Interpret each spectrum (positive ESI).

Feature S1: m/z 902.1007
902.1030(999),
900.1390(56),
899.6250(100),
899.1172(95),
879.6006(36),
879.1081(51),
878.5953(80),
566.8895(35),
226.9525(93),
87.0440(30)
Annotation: Low-mass fragments fit 87.0440 C4H7O2+. tR 567 s.

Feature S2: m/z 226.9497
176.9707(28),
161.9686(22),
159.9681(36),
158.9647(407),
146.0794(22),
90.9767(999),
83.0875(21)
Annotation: Likely salt cluster ion: C3HO4F3Na3+. A better scan would help confirm this. tR 567 s.

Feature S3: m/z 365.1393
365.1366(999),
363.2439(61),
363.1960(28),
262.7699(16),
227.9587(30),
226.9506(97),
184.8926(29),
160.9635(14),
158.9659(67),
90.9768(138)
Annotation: Best ion formula, uncertain: C22H21O5+. Possibly formed in the source. tR 551 s.

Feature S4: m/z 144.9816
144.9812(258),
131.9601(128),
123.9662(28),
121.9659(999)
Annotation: Reads as inorganic or metal-containing ion. tR 562 s.

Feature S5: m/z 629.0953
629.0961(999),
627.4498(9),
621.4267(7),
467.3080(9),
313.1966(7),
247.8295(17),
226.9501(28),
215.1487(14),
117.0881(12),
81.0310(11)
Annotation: Reads as inorganic or metal-containing ion. A better scan would help confirm this. tR 570 s.

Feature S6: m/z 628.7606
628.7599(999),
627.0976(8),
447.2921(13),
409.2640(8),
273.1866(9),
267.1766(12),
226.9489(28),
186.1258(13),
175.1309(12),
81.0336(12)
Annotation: Reads as inorganic or metal-containing ion. A better scan would help confirm this. tR 571 s.

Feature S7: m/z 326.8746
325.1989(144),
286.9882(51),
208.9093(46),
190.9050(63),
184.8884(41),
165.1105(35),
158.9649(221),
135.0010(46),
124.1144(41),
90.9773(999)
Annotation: Likely salt cluster ion: C2H6O6Cl2Na4K+. tR 563 s.

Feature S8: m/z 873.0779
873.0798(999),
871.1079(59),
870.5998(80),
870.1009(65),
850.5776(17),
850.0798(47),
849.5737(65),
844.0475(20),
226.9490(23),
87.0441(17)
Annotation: Low-mass fragments fit 87.0441 C4H7O2+. tR 559 s.

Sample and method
Species: Homo sapiens
Mass spectrometer: maXis
Study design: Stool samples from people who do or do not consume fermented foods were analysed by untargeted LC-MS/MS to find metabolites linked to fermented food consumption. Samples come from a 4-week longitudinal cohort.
Material: feces
Study: Danone fermentation study
Tags: fecal, fermentation, fermented foods
